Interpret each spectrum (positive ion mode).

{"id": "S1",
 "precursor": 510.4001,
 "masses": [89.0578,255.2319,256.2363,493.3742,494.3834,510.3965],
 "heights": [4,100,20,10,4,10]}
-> [M+NH4]+ of C26H52O8; a weak lead is CCCCCCCCCCCCCC(=O)OCCOCCOCCOCCOCCOCCO or something close to it. Likely class: Fatty Acyls. Estimated probability 0.59. Elutes at 7.0 min.
Structure candidates for C26H52O8 [M+NH4]+, most likely first: CCCCCCCCCCCCCC(=O)OCCOCCOCCOCCOCCOCCO: 0.59; none of these: 0.41
Fragment ions: 255.2319 C16H31O2+; 493.3742 C26H53O8+ (NH3 lost); 510.3965 precursor

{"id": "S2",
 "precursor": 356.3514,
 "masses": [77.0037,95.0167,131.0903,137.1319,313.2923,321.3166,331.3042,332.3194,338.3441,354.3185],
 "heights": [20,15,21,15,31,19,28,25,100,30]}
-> Ion formula C22H46NO2+; adduct and structure open. Some main peaks are unassigned, so the spectrum may be mixed. Elutes at 7.1 min.

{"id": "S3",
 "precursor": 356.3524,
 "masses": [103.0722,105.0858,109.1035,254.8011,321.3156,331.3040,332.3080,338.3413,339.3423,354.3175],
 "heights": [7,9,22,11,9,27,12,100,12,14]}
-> Ion C22H46NO2+, likely [M+H]+ of C22H45NO2; structure open. Estimated probability 0.80. Elutes at 7.1 min.
Fragment ions: 321.3156 C22H41O+ (H2O + NH3 lost); 338.3413 C22H44NO+ (H2O lost)

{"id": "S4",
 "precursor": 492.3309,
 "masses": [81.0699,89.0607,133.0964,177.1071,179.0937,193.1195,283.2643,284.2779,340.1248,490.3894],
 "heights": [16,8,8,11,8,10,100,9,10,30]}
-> Ion formula probably C28H46NO6+. Estimated probability 0.68. Elutes at 7.4 min.
Fragment ions: 81.0699 C6H9+; 283.2643 C18H35O2+

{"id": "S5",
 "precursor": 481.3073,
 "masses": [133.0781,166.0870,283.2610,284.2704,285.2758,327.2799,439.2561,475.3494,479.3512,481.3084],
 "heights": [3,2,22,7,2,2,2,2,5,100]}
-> No confident formula. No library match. Elutes at 7.4 min.

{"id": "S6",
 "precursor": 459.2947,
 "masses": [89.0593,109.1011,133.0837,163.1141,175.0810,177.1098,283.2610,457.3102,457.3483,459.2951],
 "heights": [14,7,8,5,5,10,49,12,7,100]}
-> Ion formula probably C24H43O8+. Elutes at 7.4 min.

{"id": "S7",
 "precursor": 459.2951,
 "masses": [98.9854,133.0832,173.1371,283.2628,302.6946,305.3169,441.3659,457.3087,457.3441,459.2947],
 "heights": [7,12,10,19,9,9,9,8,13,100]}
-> Ion formula probably C24H43O8+. A better scan would help confirm this. Elutes at 7.4 min.

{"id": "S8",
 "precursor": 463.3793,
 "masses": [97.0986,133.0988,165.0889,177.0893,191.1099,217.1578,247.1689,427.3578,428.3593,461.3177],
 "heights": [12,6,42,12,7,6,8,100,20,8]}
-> Ion formula probably C29H51O4+. Estimated probability 0.59. Elutes at 7.4 min.
Fragment ions: 217.1578 C15H21O+; 247.1689 C16H23O2+; 427.3578 C29H47O2+ (2 H2O lost)

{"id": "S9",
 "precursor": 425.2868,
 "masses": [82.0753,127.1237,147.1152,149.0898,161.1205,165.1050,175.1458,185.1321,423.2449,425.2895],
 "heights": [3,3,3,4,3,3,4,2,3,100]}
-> Ion formula probably C22H42NaO6+. A better scan would help confirm this. Elutes at 7.5 min.

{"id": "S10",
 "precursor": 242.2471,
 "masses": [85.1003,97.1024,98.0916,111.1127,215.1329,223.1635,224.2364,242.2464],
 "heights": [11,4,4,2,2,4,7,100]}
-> Ion C15H32NO+, likely [M+H]+ of C15H31NO; structure open. Estimated probability 0.73. Elutes at 7.6 min.
Fragment ions: 85.1003 C6H13+ (C9H19NO lost); 224.2364 C15H30N+ (H2O lost); 242.2464 precursor

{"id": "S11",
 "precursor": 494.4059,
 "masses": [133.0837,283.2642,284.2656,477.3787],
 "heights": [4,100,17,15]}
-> Ion formula C26H56NO7+; adduct and structure open. Some main peaks are unassigned, so the spectrum may be mixed. Elutes at 7.6 min.

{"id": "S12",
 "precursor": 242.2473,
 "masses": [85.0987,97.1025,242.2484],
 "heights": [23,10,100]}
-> Ion formula probably C15H32NO+. A better scan would help confirm this. Elutes at 7.6 min.

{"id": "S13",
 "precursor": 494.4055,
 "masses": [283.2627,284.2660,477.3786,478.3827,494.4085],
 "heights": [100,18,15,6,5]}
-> Ion formula C26H56NO7+; adduct and structure open. Some main peaks are unassigned, so the spectrum may be mixed. Elutes at 7.6 min.

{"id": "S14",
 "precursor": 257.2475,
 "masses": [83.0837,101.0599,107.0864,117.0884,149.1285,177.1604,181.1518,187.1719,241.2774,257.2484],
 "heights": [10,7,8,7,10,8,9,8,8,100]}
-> Ion C16H33O2+, likely [M+H]+ of C16H32O2; structure open. Elutes at 7.6 min.

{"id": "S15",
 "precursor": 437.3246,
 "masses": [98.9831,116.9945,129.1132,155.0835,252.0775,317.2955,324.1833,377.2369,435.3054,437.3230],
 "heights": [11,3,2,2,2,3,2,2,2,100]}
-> Ion formula probably C24H46NaO5+. This ion alone may not settle the call. Elutes at 7.7 min.

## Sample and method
Organism: Homo sapiens
Instrument: maXis impact HD
Preparation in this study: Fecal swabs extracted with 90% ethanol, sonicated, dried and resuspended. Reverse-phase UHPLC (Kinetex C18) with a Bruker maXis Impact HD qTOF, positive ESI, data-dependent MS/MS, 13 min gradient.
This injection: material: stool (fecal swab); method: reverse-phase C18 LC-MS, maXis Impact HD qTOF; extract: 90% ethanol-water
Data set: American Gut Phase 1 - Metabolomics
